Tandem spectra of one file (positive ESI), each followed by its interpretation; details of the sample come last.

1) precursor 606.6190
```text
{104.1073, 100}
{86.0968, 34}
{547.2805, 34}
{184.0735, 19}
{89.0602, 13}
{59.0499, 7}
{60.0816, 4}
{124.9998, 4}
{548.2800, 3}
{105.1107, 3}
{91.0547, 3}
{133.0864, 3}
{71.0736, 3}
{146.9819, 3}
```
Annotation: Low-mass fragments fit 104.1073 C5H14NO+, 89.0602 C4H9O2+, 86.0968 C5H12N+, 59.0499 C3H7O+. RT 383 s.

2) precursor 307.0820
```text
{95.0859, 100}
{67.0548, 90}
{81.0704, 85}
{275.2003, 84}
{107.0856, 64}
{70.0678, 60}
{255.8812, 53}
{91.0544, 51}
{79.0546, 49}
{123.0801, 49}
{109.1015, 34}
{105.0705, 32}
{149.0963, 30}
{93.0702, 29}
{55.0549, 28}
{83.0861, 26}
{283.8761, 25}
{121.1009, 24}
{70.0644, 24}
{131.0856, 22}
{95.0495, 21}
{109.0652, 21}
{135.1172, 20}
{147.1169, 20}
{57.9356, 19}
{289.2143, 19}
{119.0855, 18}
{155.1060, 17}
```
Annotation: Low-mass fragments fit 135.1172 C10H15+, 109.1015 C8H13+, 107.0856 C8H11+, 105.0705 C8H9+, 95.0859 C7H11+, 93.0702 C7H9+, 91.0544 C7H7+, 83.0861 C6H11+, 81.0704 C6H9+, 79.0546 C6H7+, 70.0644 C4H8N+, 67.0548 C5H7+, 55.0549 C4H7+. RT 381 s.

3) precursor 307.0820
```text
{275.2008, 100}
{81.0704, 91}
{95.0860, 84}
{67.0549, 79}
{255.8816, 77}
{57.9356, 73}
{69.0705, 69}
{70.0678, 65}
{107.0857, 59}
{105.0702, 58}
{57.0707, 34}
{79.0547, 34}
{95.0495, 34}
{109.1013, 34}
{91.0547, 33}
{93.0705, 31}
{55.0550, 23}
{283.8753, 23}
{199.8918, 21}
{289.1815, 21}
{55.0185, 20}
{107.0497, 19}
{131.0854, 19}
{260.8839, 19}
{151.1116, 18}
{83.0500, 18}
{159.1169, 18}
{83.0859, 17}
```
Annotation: Low-mass fragments fit 109.1013 C8H13+, 107.0857 C8H11+, 105.0702 C8H9+, 95.0860 C7H11+, 93.0705 C7H9+, 91.0547 C7H7+, 83.0859 C6H11+, 81.0704 C6H9+, 79.0547 C6H7+, 69.0705 C5H9+, 67.0549 C5H7+, 57.0707 C4H9+, 55.0550 C4H7+, 55.0185 C3H3O+. RT 382 s.

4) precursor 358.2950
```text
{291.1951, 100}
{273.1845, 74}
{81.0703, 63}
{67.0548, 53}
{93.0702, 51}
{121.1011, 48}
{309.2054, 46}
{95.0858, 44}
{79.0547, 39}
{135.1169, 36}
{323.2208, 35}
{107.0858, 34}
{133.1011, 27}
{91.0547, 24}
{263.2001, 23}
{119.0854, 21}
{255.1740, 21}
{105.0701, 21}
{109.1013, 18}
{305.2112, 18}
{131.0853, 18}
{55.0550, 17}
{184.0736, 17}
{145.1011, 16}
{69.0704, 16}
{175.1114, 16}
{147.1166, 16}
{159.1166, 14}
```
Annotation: Composition C20H40NO4+; not identified further. This scan alone may not settle the call. Confidence 0.92. RT 385 s.
Fragment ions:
  m/z 55.0550 C4H7+
  m/z 67.0548 C5H7+
  m/z 69.0704 C5H9+
  m/z 79.0547 C6H7+
  m/z 81.0703 C6H9+
  m/z 91.0547 C7H7+
  m/z 93.0702 C7H9+
  m/z 95.0858 C7H11+
  m/z 105.0701 C8H9+
  m/z 107.0858 C8H11+
  m/z 109.1013 C8H13+
  m/z 119.0854 C9H11+
  m/z 121.1011 C9H13+
  m/z 131.0853 C10H11+
  m/z 133.1011 C10H13+
  m/z 135.1169 C10H15+
  m/z 145.1011 C11H13+
  m/z 147.1166 C11H15+
  m/z 159.1166 C12H15+ loss of C8H25NO4
  m/z 175.1114 C12H15O+ loss of C8H25NO3
  m/z 263.2001 C17H27O2+ loss of C3H13NO2

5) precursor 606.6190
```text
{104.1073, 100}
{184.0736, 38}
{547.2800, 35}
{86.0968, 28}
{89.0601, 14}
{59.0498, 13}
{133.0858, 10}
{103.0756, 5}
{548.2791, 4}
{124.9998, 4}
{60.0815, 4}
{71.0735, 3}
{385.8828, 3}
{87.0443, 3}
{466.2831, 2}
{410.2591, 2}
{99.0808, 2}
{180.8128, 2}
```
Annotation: Low-mass fragments fit 104.1073 C5H14NO+, 89.0601 C4H9O2+, 86.0968 C5H12N+, 59.0498 C3H7O+. RT 384 s.

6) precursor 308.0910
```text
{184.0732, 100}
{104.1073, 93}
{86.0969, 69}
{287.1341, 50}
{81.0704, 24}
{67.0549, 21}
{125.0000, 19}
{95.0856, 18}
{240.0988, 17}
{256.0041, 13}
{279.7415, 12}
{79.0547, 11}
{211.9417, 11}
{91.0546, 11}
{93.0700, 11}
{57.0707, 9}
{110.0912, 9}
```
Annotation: Candidate ion formulas, none certain: C10H18N3O6S+, score 0.14. Low-mass fragments fit 104.1073 C5H14NO+, 95.0856 C7H11+, 93.0700 C7H9+, 91.0546 C7H7+, 86.0969 C5H12N+, 81.0704 C6H9+, 79.0547 C6H7+, 67.0549 C5H7+, 57.0707 C4H9+. RT 385 s.

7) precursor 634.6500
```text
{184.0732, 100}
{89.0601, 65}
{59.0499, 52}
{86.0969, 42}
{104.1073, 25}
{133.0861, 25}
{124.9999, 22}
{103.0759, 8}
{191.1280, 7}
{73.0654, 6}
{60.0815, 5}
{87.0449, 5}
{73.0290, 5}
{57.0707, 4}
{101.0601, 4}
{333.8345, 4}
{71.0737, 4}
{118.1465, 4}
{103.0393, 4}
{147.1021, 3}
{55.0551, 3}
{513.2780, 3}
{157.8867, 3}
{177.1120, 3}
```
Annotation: Low-mass fragments fit 104.1073 C5H14NO+, 89.0601 C4H9O2+, 86.0969 C5H12N+, 59.0499 C3H7O+. RT 383 s.

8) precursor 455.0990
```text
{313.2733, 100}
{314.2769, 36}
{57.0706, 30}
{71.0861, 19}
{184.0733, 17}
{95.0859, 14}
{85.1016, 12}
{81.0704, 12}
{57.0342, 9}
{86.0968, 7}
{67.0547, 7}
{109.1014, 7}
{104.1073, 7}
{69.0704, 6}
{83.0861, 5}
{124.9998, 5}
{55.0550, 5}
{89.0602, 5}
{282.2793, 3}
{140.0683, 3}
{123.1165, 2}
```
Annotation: Low-mass fragments fit 109.1014 C8H13+, 104.1073 C5H14NO+, 95.0859 C7H11+, 86.0968 C5H12N+, 85.1016 C6H13+, 83.0861 C6H11+, 81.0704 C6H9+, 71.0861 C5H11+, 69.0704 C5H9+, 67.0547 C5H7+, 57.0706 C4H9+, 57.0342 C3H5O+. RT 385 s.

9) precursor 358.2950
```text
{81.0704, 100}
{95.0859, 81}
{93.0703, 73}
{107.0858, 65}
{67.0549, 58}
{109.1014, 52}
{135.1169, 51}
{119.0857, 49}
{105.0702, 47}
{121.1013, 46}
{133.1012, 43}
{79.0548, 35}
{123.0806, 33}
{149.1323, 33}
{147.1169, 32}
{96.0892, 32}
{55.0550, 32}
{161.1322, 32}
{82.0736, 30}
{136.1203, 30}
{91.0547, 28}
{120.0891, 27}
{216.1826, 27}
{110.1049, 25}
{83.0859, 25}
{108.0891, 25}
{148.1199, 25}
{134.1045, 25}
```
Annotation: Composition C20H40NO4+; not identified further. This scan alone may not settle the call. Confidence 0.96. RT 383 s.
Fragment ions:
  m/z 55.0550 C4H7+
  m/z 67.0549 C5H7+
  m/z 79.0548 C6H7+
  m/z 81.0704 C6H9+
  m/z 83.0859 C6H11+
  m/z 91.0547 C7H7+
  m/z 93.0703 C7H9+
  m/z 95.0859 C7H11+
  m/z 105.0702 C8H9+
  m/z 107.0858 C8H11+
  m/z 109.1014 C8H13+
  m/z 119.0857 C9H11+
  m/z 121.1013 C9H13+
  m/z 123.0806 C8H11O+
  m/z 133.1012 C10H13+
  m/z 135.1169 C10H15+
  m/z 147.1169 C11H15+
  m/z 149.1323 C11H17+
  m/z 161.1322 C12H17+ loss of C8H23NO4

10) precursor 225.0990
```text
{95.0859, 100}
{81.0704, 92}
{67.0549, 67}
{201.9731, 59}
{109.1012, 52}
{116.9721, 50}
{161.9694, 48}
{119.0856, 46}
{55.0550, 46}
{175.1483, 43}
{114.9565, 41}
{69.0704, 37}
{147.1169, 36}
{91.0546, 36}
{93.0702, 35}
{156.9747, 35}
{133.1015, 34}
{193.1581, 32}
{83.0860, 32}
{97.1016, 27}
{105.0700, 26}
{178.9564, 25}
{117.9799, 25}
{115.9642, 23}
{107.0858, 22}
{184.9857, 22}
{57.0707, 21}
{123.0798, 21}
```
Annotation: Likely inorganic or metal-containing ion. This scan alone may not settle the call. Confidence 0.78. RT 385 s.

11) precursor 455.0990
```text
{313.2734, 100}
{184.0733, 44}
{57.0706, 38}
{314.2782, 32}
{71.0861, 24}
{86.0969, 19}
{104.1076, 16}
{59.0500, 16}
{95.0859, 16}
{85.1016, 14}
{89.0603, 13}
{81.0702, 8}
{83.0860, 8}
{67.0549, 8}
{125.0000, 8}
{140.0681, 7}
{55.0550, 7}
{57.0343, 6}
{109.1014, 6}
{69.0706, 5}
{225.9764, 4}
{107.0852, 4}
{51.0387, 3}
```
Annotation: Low-mass fragments fit 109.1014 C8H13+, 104.1076 C5H14NO+, 95.0859 C7H11+, 89.0603 C4H9O2+, 86.0969 C5H12N+, 85.1016 C6H13+, 83.0860 C6H11+, 81.0702 C6H9+, 71.0861 C5H11+, 69.0706 C5H9+, 67.0549 C5H7+, 59.0500 C3H7O+, 57.0706 C4H9+, 57.0343 C3H5O+, 55.0550 C4H7+. RT 383 s.

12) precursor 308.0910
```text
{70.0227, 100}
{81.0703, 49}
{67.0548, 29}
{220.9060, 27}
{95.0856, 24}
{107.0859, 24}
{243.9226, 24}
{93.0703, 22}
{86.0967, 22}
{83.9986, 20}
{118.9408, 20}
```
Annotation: Low-mass fragments fit 107.0859 C8H11+, 95.0856 C7H11+, 93.0703 C7H9+, 86.0967 C5H12N+, 81.0703 C6H9+, 67.0548 C5H7+. RT 381 s.

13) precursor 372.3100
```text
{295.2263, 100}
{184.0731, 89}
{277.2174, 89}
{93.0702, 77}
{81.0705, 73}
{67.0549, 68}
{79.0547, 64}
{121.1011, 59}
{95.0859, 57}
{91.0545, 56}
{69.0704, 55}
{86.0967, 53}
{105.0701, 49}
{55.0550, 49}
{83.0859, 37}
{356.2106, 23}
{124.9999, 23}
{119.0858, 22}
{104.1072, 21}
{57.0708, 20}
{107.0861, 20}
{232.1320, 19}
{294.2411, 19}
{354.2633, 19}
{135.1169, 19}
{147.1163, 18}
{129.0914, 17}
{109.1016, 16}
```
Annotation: Low-mass fragments fit 119.0858 C9H11+, 109.1016 C8H13+, 107.0861 C8H11+, 105.0701 C8H9+, 104.1072 C5H14NO+, 95.0859 C7H11+, 93.0702 C7H9+, 91.0545 C7H7+, 86.0967 C5H12N+, 83.0859 C6H11+, 81.0705 C6H9+, 79.0547 C6H7+, 69.0704 C5H9+, 67.0549 C5H7+, 57.0708 C4H9+, 55.0550 C4H7+. RT 385 s.

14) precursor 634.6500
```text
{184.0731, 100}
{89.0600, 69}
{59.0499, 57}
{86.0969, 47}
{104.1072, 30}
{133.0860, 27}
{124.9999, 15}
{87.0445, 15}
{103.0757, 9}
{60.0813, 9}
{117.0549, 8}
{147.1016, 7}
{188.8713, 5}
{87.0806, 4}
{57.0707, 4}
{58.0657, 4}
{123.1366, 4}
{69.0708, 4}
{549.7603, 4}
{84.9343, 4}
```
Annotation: Low-mass fragments fit 117.0549 C5H9O3+, 104.1072 C5H14NO+, 89.0600 C4H9O2+, 87.0445 C4H7O2+, 86.0969 C5H12N+, 60.0813 C3H10N+, 59.0499 C3H7O+. RT 385 s.

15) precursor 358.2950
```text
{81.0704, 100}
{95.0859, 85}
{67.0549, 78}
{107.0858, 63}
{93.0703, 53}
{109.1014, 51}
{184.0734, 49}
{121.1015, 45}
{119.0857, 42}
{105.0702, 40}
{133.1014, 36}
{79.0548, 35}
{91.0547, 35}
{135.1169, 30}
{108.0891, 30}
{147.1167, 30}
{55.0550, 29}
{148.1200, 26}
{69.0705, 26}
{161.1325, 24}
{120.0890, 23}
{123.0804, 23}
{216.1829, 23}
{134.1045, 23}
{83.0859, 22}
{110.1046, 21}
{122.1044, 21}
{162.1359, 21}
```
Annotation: Candidate ion formulas, none certain: C20H40NO4+, score 0.69. If C20H40NO4+: fragment formulas: 161.1325 C12H17+, 147.1167 C11H15+, 135.1169 C10H15+, 133.1014 C10H13+, 123.0804 C8H11O+, 121.1015 C9H13+, 119.0857 C9H11+, 109.1014 C8H13+, 107.0858 C8H11+, 105.0702 C8H9+, 95.0859 C7H11+, 93.0703 C7H9+, 91.0547 C7H7+, 83.0859 C6H11+, 81.0704 C6H9+, 79.0548 C6H7+, 69.0705 C5H9+, 67.0549 C5H7+, 55.0550 C4H7+. RT 384 s.

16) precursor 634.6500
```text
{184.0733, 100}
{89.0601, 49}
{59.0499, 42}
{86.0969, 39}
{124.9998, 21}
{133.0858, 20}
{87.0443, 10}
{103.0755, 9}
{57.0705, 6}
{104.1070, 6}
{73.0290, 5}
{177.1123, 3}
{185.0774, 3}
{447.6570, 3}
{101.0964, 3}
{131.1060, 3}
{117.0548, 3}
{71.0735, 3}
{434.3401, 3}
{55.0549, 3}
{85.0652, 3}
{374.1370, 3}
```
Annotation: Low-mass fragments fit 104.1070 C5H14NO+, 89.0601 C4H9O2+, 87.0443 C4H7O2+, 86.0969 C5H12N+, 59.0499 C3H7O+, 57.0705 C4H9+. RT 382 s.

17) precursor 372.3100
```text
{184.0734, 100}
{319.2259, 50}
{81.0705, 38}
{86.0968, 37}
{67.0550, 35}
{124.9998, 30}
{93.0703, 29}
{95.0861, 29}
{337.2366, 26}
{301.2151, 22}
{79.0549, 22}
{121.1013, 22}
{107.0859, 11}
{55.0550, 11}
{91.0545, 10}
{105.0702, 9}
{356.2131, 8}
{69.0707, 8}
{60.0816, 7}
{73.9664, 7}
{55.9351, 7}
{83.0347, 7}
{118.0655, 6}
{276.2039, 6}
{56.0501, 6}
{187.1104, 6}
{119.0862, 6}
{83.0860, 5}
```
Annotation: Low-mass fragments fit 121.1013 C9H13+, 119.0862 C9H11+, 118.0655 C8H8N+, 107.0859 C8H11+, 105.0702 C8H9+, 95.0861 C7H11+, 93.0703 C7H9+, 91.0545 C7H7+, 86.0968 C5H12N+, 83.0860 C6H11+, 81.0705 C6H9+, 79.0549 C6H7+, 69.0707 C5H9+, 67.0550 C5H7+, 60.0816 C3H10N+, 56.0501 C3H6N+, 55.0550 C4H7+. RT 381 s.

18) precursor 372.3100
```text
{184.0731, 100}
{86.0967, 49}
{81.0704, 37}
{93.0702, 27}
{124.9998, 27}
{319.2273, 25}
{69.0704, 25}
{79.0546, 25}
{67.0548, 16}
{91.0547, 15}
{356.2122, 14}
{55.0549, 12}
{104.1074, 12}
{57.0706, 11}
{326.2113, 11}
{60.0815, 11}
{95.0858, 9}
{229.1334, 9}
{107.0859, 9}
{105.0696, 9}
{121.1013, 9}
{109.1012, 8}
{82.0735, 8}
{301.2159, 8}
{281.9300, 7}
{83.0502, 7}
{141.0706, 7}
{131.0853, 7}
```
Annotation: Low-mass fragments fit 141.0706 C11H9+, 121.1013 C9H13+, 107.0859 C8H11+, 104.1074 C5H14NO+, 95.0858 C7H11+, 93.0702 C7H9+, 91.0547 C7H7+, 86.0967 C5H12N+, 83.0502 C5H7O+, 81.0704 C6H9+, 79.0546 C6H7+, 69.0704 C5H9+, 67.0548 C5H7+, 60.0815 C3H10N+, 57.0706 C4H9+, 55.0549 C4H7+. RT 383 s.

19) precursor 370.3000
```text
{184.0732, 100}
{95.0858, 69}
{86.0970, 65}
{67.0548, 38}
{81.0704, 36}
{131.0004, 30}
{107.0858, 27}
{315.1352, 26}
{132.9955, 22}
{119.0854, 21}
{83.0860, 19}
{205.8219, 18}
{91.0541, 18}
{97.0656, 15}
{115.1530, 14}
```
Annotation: Low-mass fragments fit 107.0858 C8H11+, 95.0858 C7H11+, 86.0970 C5H12N+, 83.0860 C6H11+, 81.0704 C6H9+, 67.0548 C5H7+. RT 386 s.

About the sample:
Organism or sample type: Papio
Instrument: Q Exactive
Preparation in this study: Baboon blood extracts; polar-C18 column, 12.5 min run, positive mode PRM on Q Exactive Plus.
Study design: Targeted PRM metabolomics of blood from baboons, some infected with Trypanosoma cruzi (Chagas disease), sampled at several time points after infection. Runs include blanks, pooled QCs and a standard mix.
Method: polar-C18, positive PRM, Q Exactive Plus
Material: blood
Study: Massive UTEP BB Pos PRM 04192019
